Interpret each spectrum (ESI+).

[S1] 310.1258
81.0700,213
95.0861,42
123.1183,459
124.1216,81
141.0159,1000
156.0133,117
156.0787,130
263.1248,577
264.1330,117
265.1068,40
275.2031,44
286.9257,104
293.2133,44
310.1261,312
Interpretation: Ion formula probably C13H21NNaO6+. Elutes at 242 s.

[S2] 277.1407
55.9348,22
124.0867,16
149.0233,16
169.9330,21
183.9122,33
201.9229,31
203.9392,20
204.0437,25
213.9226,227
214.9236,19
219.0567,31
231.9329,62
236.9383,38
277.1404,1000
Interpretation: Ion formula probably C14H22NaO4+. Another ion of the same compound would help confirm this. Elutes at 243 s.

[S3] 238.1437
57.0706,54 <C4H9+>
87.0441,184 <C4H7O2+>
95.0863,60 <C7H11+>
109.1022,57
123.0820,68
137.0981,60
158.0831,67
172.0967,275 <C8H14NO3+ loss of C5H6>
174.9933,53
178.1227,1000 <C11H16NO+ loss of C2H4O2>
179.1263,141
214.9264,62
221.1561,61
238.1434,858 <precursor>
Interpretation: C13H20NO3+; most likely C13H19NO3 as [M+H]+. No structure assigned. Elutes at 242 s.
Possible structures for C13H19NO3 [M+H]+ (probability): CC(=O)OCCN1C2C=CC1C(C)C(=O)C2C 0.10; something else 0.90

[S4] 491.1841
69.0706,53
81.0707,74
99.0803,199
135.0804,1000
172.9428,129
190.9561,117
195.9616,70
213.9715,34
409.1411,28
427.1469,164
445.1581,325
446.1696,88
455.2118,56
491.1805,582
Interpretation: Small ions: 81.0707 C6H9+, 69.0706 C5H9+. Elutes at 237 s.

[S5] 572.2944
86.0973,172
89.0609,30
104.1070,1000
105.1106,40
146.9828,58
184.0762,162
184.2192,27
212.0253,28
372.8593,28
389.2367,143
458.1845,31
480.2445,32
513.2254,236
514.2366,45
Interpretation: Ranked ion formulas (unconfirmed): C26H48NNaO9P+, score 0.11. Small ions: 104.1070 C5H14NO+, 86.0973 C5H12N+. Possible markers: 104.1070 (choline). Elutes at 245 s.

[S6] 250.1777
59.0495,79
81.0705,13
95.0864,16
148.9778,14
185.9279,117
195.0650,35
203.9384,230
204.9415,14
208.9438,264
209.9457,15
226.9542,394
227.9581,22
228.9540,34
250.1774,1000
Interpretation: Composition C13H25NNaO2+; not identified further. Another ion of the same compound would help confirm this. Some main peaks are unassigned, so the spectrum may be mixed. Elutes at 240 s.

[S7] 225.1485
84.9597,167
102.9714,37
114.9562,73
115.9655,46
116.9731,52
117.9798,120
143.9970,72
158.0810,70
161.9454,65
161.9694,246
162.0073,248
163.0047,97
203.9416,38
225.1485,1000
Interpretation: Composition C13H21O3+; not identified further. This scan alone may not settle the call. Elutes at 244 s.

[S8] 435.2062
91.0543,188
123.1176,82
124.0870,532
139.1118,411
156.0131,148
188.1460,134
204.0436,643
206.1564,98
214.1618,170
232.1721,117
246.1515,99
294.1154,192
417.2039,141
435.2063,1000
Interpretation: Small ions: 123.1176 C9H15+, 91.0543 C7H7+. Possible markers: 91.0543 (benzyl or tropylium). Elutes at 245 s.

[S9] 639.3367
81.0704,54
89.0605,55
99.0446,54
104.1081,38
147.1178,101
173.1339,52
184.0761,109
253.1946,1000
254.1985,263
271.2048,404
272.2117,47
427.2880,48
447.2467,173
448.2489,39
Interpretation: Small ions: 147.1178 C11H15+, 99.0446 C5H7O2+, 89.0605 C4H9O2+, 81.0704 C6H9+. Elutes at 243 s.

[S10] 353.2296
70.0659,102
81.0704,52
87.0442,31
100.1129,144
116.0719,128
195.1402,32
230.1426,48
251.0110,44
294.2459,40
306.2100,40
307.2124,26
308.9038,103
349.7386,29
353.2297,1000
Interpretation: Small ions: 100.1129 C6H14N+, 87.0442 C4H7O2+, 81.0704 C6H9+, 70.0659 C4H8N+. Possible markers: 70.0659 (proline immonium). Elutes at 244 s.

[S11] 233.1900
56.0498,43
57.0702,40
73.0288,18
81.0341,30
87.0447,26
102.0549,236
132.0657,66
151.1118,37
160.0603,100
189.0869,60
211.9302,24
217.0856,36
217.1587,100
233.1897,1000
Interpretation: Ion formula probably C16H25O+. The call may need more than this one scan. Elutes at 239 s.

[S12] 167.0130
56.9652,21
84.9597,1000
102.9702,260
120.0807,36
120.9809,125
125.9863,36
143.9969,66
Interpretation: Likely inorganic or metal-containing ion. Elutes at 241 s.

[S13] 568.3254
58.0659,26
59.0738,57
60.0815,36
86.0974,138 <C5H12N+>
87.0450,46 <C4H7O2+>
104.1083,780
108.1081,36
184.0766,1000 <C12H10NO+>
185.0793,47
209.7554,30
219.0792,30
222.0924,35
Interpretation: A weak lead: PC 18:1;O2, C26H50NO10P, [M+H]+. Elutes at 242 s.

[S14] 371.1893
81.0705,90 <C6H9+>
95.0862,116 <C7H11+>
119.0865,71 <C9H11+>
124.0881,114
135.1178,115 <C10H15+>
159.1187,96
161.1332,169 <C12H17+>
199.1515,352 <C12H23S+>
201.1667,103 <C12H25S+>
202.1103,99
215.1809,138
255.2144,1000 <C16H31S+>
256.2162,102
270.0855,230
Interpretation: Tentatively epiandrosterone sulfate, CC12CCC3C(CCC4CC(OS(=O)(=O)O)CCC43C)C1CCC2=O or a related isomer (C19H30O5S, [M+H]+). Elutes at 237 s.
Possible structures for C19H30O5S [M+H]+ (probability): epiandrosterone sulfate, CC12CCC3C(CCC4CC(OS(=O)(=O)O)CCC43C)C1CCC2=O 0.40; 4-androsten-3beta,17beta-diol 17-sulfate, CC12CCC(O)C=C1CCC1C2CCC2(C)C(OS(=O)(=O)O)CCC12 0.15; CC12CCC3C(CCC4=CCCCC43C)C1C(O)(OS(=O)(=O)O)CC2 0.08; CC12CCCCC1=CCC1C2CCC2(C(O)OS(=O)(=O)O)CCCC12 0.04; something else 0.33

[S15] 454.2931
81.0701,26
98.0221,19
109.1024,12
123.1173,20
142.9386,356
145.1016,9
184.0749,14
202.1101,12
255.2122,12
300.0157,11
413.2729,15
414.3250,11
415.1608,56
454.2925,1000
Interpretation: Composition C26H41NNaO4+; not identified further. Another ion of the same compound would help confirm this. Elutes at 237 s.

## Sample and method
Organism or sample type: Homo sapiens
MS platform: Q Exactive
Preparation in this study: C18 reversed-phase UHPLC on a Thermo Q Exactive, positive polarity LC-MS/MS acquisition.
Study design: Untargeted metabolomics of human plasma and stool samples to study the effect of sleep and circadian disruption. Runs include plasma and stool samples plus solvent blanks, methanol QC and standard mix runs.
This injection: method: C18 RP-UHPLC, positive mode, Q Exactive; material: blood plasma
Data set: ONR HumanStudy
Repository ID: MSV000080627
